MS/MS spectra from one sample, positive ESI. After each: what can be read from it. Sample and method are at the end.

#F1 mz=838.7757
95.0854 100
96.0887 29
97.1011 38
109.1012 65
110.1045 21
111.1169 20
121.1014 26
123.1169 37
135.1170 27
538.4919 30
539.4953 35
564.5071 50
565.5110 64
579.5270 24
Small ions: 135.1170 C10H15+, 123.1169 C9H15+, 121.1014 C9H13+, 111.1169 C8H15+, 109.1012 C8H13+, 97.1011 C7H13+, 95.0854 C7H11+. It comes off at 4249 s.

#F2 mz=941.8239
91.0536 35 C7H7+
95.0852 97 C7H11+
97.1011 43 C7H13+
109.1013 72 C8H13+
121.1013 35 C9H13+
131.0857 50 C10H11+
145.1003 35
591.5382 35 C41H69NO+•
592.5366 54
593.5388 100
594.5447 56 C37H72NO4+
641.5383 51 C41H71NO4+•
653.5403 32 C42H71NO4+•
654.5391 33
Ion formula probably C59H109N2O6+. Another ion of the same compound would help confirm this. (p = 0.83). It comes off at 4250 s.

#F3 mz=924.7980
285.2585 4
311.3149 6
313.3212 9
341.3837 4
577.6797 100
579.6438 95 C40H83O+
603.6695 16
605.6592 38 C42H85O+
623.6509 25 C45H83+
625.6247 27
627.6261 4
651.6650 26 C43H87O3+
889.8871 4
907.9087 71
Ion formula probably C59H106NO6+. (p = 0.75). It comes off at 4252 s.

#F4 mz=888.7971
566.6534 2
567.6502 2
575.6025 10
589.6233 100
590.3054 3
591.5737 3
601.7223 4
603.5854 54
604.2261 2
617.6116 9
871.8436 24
Ion formula probably C56H106NO6+. A better scan would help confirm this. It comes off at 4253 s.

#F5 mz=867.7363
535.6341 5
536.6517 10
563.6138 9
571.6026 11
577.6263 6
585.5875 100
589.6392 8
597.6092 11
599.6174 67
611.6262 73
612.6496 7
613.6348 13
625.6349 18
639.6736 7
The ion is C54H100NaO6+. A better scan would help confirm this. It comes off at 4258 s.

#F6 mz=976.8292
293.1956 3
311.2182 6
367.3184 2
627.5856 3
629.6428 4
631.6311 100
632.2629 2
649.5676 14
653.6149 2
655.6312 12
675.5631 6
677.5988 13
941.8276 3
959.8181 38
Ion formula probably C63H110NO6+. A better scan would help confirm this. It comes off at 4263 s.

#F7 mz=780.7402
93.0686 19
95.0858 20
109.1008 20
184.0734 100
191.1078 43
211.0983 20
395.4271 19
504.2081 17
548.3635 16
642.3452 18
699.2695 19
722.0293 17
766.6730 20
Small ions: 109.1008 C8H13+, 95.0858 C7H11+. It comes off at 4264 s.

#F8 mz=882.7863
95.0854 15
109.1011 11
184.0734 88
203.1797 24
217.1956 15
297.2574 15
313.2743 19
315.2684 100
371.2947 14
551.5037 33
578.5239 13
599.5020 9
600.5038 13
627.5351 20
Small ions: 109.1011 C8H13+, 95.0854 C7H11+. It comes off at 4265 s.

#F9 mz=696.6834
95.0853 12 C7H11+
201.1854 17 C12H25O2+
229.2166 27 C14H29O2+
255.2320 64 C16H31O2+
257.2477 12 C16H33O2+
269.2483 27 C17H33O2+
283.2635 100 C18H35O2+
297.2797 17 C19H37O2+
311.2947 45 C20H39O2+
397.4063 19
423.4204 41 C28H55O2+
451.4513 77 C30H59O2+
465.4657 20 C31H61O2+
479.4823 48 C32H63O2+
[M+NH4]+ of C44H86O4; a weak lead is dinonadecan-9-yl hexanedioate, CCCCCCCCCCC(CCCCCCCC)OC(=O)CCCCC(=O)OC(CCCCCCCC)CCCCCCCCCC or something close to it. Class: Fatty Acyls. (p = 0.51). It comes off at 4267 s.

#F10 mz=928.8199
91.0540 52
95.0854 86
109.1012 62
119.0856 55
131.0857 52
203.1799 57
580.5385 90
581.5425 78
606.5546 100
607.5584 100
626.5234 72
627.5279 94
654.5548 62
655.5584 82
The ion is C59H108NO6+. What was isolated is the M+2 isotope of that ion. (p = 0.97). It comes off at 4272 s.

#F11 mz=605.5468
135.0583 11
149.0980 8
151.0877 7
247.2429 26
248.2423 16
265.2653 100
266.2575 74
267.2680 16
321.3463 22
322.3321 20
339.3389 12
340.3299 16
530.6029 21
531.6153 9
The ion is C39H73O4+. A better scan would help confirm this. It comes off at 4278 s.

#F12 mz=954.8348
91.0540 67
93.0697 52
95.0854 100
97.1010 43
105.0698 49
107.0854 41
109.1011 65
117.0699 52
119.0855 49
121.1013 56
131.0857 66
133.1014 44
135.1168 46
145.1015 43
Ion formula probably C61H110NO6+. What was isolated is the M+2 isotope of that ion. (p = 0.82). It comes off at 4279 s.

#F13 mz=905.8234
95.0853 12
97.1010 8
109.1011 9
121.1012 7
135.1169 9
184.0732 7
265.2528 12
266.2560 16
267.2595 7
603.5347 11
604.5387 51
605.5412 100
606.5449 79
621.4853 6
Small ions: 135.1169 C10H15+, 121.1012 C9H13+, 109.1011 C8H13+, 97.1010 C7H13+, 95.0853 C7H11+. It comes off at 4279 s.

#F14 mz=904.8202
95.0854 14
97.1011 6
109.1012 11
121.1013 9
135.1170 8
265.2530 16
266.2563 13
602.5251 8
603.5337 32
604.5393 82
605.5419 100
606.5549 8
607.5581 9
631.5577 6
Ion formula probably C57H108NO6+. What was isolated is the M+2 isotope of that ion. It comes off at 4285 s.

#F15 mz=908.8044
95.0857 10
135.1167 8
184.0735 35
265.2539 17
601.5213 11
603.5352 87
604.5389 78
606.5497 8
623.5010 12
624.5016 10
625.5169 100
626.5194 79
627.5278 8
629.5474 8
Small ions: 135.1167 C10H15+, 95.0857 C7H11+. It comes off at 4286 s.

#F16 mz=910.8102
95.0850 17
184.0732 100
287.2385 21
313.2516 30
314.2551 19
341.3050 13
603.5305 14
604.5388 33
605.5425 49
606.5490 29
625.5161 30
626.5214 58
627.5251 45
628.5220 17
Small ions: 95.0850 C7H11+. It comes off at 4286 s.

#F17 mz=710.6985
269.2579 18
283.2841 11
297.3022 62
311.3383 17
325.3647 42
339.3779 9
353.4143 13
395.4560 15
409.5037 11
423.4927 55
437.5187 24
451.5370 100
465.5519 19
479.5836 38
Ion formula probably C45H92NO4+. A better scan would help confirm this. It comes off at 4288 s.

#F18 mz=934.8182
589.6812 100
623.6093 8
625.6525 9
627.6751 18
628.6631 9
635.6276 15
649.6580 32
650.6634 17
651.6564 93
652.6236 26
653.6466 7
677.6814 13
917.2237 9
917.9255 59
Ion formula probably C61H108NO5+. A better scan would help confirm this. It comes off at 4292 s.

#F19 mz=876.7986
549.6597 2
551.6167 8
575.6360 26
577.6276 100 C40H81O+
579.6317 23
603.6478 49
605.6387 14
859.8456 10
Ion formula probably C55H106NO6+. (p = 0.59). It comes off at 4293 s.

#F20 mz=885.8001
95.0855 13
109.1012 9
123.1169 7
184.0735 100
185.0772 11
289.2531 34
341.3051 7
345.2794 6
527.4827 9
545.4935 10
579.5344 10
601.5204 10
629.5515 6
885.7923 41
Small ions: 123.1169 C9H15+, 109.1012 C8H13+, 95.0855 C7H11+. It comes off at 4294 s.

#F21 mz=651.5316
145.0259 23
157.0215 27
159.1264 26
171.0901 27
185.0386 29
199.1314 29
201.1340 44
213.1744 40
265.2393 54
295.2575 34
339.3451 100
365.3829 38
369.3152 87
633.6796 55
The ion is C43H71O4+. A better scan would help confirm this. It comes off at 4296 s.

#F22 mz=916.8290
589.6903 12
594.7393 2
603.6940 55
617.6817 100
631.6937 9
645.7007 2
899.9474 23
Ion formula probably C58H110NO6+. (p = 0.70). It comes off at 4298 s.

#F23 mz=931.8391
95.0856 60 C7H11+
109.1013 36 C8H13+
121.1014 31 C9H13+
579.5334 45 C37H71O4+
605.5508 43 C39H73O4+
606.5516 48
607.5610 62
608.5618 60 C38H74NO4+
628.5392 48
629.5444 100 C36H73N2O6+
630.5484 92 C40H72NO4+
631.5567 89 C40H73NO4+•
632.5576 54
647.4942 32
Ion formula probably C58H111N2O6+. Another ion of the same compound would help confirm this. (p = 0.66). It comes off at 4299 s.

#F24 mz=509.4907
95.0855 100 C7H11+
97.1012 29 C7H13+
109.1012 66 C8H13+
111.1170 15 C8H15+
123.1169 36 C9H15+
137.1329 12 C10H17+
211.2057 24 C14H27O+
229.2168 17 C14H29O2+
256.9511 17
269.2479 16 C17H33O2+
273.9771 20
348.8740 37
366.8845 29
450.9798 44
Ion formula probably C33H65O3+. A better scan would help confirm this. (p = 0.78). It comes off at 4304 s.

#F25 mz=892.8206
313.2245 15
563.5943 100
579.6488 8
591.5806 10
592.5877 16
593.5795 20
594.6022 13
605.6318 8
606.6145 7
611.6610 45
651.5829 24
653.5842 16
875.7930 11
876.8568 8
Ion formula probably C56H108NO6+. What was isolated is the M+2 isotope of that ion. It comes off at 4304 s.

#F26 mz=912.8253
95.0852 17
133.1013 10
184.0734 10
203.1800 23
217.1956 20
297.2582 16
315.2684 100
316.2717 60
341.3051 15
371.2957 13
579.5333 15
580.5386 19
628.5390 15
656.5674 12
Small ions: 133.1013 C10H13+, 95.0852 C7H11+. It comes off at 4306 s.

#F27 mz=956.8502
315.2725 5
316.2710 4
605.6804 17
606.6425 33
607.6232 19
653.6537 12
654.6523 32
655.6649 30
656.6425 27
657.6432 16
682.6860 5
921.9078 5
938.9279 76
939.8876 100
Ion formula probably C61H112NO6+. What was isolated is the M+2 isotope of that ion. It comes off at 4307 s.

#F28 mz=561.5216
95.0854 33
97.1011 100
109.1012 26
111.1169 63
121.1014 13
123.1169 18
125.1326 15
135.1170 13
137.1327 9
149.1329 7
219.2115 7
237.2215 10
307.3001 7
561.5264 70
Candidate ion formulas, none certain: C37H69O3+ (score 0.85, explains 100%). If C37H69O3+: fragment formulas: 307.3001 C21H39O+, 237.2215 C16H29O+, 219.2115 C16H27+, 149.1329 C11H17+, 137.1327 C10H17+, 135.1170 C10H15+, 125.1326 C9H17+, 123.1169 C9H15+, 121.1014 C9H13+, 111.1169 C8H15+, 109.1012 C8H13+, 97.1011 C7H13+, 95.0854 C7H11+. It comes off at 4308 s.

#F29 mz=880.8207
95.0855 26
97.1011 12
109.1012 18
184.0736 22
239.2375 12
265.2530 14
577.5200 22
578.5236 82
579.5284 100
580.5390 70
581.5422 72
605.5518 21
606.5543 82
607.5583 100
Ion formula probably C55H108NO6+. What was isolated is the M+2 isotope of that ion. It comes off at 4309 s.

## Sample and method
Species: Homo sapiens
MS platform: LTQ Orbitrap Velos
Material: Calu-3 2B4 cells
Method: lipidomics, positive mode
Time: 12 hours
Treatment: MERS-CoV delta35 mutant infection
Data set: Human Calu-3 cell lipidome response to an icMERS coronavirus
